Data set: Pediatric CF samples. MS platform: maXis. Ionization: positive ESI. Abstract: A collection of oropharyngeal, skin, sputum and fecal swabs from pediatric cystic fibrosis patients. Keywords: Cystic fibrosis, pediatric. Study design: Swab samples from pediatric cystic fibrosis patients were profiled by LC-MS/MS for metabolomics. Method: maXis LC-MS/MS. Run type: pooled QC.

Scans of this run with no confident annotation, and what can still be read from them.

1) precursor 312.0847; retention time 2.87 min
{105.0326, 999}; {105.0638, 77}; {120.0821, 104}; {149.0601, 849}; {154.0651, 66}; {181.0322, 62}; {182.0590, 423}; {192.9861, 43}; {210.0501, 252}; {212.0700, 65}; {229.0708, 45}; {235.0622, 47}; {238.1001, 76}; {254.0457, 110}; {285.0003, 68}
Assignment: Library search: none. Candidate ion formulas, none certain: C15H13F3NO3+ 0.10.

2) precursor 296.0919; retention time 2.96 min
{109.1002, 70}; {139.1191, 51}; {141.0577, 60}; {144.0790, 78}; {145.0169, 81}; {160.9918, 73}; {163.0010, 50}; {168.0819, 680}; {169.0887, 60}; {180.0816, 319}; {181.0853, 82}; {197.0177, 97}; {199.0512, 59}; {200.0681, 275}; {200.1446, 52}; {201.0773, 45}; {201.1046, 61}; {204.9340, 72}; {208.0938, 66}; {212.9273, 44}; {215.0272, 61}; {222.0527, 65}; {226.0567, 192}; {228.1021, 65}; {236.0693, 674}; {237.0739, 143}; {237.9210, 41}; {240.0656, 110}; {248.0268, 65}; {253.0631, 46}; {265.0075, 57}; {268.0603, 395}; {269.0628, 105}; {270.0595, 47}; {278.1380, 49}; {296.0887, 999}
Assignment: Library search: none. No confident formula. Mass differences fit C2H4 to 268.0603.

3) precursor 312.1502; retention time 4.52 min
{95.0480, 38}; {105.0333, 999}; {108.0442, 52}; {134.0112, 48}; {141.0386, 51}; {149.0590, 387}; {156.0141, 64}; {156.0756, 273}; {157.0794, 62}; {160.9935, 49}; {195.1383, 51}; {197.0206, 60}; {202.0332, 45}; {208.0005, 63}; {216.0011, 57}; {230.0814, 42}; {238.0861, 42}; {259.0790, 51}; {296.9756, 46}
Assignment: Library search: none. No confident formula. Fragments with one fitting formula: 156.0756 C6H10N3O2+, 108.0442 C6H6NO+.

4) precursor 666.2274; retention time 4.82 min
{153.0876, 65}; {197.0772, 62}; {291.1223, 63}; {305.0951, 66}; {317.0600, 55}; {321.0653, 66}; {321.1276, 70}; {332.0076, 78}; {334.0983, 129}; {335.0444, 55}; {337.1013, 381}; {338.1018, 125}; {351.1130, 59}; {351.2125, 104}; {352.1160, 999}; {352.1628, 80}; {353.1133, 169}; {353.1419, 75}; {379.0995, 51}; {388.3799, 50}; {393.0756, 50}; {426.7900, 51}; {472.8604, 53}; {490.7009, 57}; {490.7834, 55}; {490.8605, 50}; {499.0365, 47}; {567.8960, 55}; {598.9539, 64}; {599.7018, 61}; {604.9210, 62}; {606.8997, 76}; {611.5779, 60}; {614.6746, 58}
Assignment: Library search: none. Candidate ion formulas, none certain: C33H36N3O12+ 0.09.

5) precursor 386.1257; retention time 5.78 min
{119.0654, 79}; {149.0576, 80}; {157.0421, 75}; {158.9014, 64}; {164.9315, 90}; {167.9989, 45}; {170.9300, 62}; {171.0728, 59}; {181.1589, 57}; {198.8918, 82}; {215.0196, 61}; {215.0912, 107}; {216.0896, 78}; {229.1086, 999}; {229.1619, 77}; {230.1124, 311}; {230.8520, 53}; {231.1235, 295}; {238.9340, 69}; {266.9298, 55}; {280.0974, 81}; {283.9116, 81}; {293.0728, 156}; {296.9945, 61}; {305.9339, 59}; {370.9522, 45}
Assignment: Best ion formula, uncertain: C18H20N5O3S+. Estimated probability 0.57.
Peak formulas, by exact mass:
157.0421 = C6H9N2OS+
215.0912 = C11H11N4O+
216.0896 = C7H14N5OS+
229.1086 = C12H13N4O+
231.1235 = C12H15N4O+
293.0728 = C17H13N2OS+

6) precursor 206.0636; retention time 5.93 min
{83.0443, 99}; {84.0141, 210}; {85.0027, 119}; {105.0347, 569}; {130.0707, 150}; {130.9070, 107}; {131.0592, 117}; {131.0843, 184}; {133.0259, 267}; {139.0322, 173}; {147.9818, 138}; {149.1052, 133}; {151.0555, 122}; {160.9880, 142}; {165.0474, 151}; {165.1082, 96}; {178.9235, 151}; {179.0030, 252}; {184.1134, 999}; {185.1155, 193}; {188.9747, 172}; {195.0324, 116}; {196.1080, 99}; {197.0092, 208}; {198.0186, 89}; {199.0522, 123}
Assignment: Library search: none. No confident formula. Fragments with one fitting formula: 131.0843 C10H11+.

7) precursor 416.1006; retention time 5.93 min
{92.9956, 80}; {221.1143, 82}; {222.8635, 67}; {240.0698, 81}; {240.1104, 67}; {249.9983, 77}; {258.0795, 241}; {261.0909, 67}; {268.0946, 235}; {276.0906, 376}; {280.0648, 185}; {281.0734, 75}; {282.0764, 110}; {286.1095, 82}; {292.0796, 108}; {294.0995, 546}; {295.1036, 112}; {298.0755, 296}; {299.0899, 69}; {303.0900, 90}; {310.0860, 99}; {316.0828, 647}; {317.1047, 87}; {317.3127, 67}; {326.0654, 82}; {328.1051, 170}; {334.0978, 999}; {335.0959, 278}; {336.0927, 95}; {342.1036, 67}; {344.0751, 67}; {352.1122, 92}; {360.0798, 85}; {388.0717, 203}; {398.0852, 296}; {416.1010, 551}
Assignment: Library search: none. No confident formula.

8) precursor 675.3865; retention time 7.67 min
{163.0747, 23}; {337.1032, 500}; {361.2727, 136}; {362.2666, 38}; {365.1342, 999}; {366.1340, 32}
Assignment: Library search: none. Candidate ion formulas, none certain: C33H59N2O10S+ 0.11.

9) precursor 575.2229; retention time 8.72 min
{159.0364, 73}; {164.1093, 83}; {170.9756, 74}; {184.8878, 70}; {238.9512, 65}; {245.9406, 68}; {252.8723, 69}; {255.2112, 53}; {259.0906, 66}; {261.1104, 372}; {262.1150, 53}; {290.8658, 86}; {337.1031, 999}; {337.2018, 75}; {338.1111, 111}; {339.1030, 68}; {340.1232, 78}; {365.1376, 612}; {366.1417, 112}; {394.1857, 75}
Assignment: C31H36NaO9+; most likely C31H36O9 as [M+Na]+. No structure assigned. Estimated probability 0.76.
Peak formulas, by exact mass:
255.2112 = C19H27+
261.1104 = C15H17O4+
337.1031 = C18H18NaO5+
338.1111 = C18H19NaO5+•
339.1030 = C14H20NaO8+
365.1376 = C22H21O5+

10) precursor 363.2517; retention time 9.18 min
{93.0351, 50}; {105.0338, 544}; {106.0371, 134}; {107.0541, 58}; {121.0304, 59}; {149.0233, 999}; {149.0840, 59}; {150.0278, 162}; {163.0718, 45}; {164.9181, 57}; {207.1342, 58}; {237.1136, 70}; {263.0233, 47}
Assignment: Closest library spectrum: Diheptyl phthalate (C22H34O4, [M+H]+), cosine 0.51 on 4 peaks; too weak to name it. Candidate ion formulas, none certain: C22H35O4+ 0.48.

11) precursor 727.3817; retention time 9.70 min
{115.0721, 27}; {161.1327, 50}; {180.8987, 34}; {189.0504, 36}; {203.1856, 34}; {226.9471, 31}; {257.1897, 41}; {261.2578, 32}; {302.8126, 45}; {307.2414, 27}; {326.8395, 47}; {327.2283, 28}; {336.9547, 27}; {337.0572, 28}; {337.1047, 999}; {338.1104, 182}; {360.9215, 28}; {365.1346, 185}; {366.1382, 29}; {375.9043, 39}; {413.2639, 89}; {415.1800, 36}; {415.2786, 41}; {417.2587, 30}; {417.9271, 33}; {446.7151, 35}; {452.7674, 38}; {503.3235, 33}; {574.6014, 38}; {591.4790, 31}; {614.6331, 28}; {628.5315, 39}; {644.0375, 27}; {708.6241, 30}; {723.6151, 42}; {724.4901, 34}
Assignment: Best ion formula, uncertain: C43H52N4NaO5+. Estimated probability 0.66.
Peak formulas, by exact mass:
161.1327 = C12H17+
257.1897 = C18H25O+
413.2639 = C24H38NaO4+

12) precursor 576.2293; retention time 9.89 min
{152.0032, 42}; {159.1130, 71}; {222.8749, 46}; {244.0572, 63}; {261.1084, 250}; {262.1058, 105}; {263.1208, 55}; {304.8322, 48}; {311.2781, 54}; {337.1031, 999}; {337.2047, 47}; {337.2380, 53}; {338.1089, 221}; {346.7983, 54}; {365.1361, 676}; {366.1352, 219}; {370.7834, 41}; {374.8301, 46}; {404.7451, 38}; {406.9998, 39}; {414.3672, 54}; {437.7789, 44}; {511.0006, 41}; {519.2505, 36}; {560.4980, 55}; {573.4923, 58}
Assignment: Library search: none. Candidate ion formulas, none certain: C29H35N3NaO8+ 0.14.

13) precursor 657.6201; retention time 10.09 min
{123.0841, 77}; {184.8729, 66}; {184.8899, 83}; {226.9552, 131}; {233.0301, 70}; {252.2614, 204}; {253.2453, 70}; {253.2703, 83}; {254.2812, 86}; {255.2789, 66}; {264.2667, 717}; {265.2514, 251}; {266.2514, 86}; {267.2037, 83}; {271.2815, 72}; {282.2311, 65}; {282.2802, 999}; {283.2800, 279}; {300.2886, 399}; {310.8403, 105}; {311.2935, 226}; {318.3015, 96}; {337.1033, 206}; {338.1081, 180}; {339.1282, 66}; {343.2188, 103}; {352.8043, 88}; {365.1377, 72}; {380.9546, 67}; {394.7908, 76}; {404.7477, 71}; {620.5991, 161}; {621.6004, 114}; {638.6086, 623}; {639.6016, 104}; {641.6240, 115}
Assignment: Best ion formula, uncertain: C40H82NO5+. What was isolated is the M+1 isotope of that ion. Estimated probability 0.51.

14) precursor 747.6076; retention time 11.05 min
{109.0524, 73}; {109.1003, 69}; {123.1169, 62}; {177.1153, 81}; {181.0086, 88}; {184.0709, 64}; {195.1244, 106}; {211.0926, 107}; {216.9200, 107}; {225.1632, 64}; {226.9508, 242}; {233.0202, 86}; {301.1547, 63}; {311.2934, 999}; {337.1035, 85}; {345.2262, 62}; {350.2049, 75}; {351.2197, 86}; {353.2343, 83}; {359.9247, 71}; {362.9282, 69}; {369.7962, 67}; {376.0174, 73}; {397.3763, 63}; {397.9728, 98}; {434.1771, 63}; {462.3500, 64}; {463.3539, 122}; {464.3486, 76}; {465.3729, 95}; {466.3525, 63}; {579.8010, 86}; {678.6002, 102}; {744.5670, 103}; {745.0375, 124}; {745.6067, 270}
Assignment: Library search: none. No confident formula. Fragments with one fitting formula: 123.1169 C9H15+, 109.1003 C8H13+.

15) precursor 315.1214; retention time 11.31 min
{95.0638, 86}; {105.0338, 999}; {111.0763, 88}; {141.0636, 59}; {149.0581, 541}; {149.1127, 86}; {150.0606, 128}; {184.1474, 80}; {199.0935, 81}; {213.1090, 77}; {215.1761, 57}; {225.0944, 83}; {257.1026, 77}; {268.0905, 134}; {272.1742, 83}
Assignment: Likely Diethylene glycol dibenzoate, O=C(OCCOCCOC(=O)c1ccccc1)c1ccccc1 or a close isomer (C18H18O5, [M+H]+). Estimated probability 0.81.
Structure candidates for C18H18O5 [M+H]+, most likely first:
Diethylene glycol dibenzoate, O=C(OCCOCCOC(=O)c1ccccc1)c1ccccc1, p=0.35
none of these, p=0.65
Peak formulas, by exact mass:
105.0338 = C7H5O+

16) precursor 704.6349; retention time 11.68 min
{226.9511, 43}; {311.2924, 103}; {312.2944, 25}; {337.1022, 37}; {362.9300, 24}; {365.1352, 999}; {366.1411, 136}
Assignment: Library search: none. Candidate ion formulas, none certain: C45H86NO2S+ 0.51.

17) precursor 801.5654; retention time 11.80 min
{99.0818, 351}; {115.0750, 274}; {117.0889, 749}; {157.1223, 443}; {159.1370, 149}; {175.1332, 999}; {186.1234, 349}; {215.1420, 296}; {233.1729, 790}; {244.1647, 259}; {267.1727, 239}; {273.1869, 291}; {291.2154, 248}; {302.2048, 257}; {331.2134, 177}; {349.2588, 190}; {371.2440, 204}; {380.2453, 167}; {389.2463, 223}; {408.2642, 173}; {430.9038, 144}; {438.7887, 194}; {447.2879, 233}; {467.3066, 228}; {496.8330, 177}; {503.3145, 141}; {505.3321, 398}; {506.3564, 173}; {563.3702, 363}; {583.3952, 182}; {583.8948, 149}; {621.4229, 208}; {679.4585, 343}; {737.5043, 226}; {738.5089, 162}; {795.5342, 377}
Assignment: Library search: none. No confident formula. Fragments with one fitting formula: 157.1223 C9H17O2+, 115.0750 C6H11O2+.
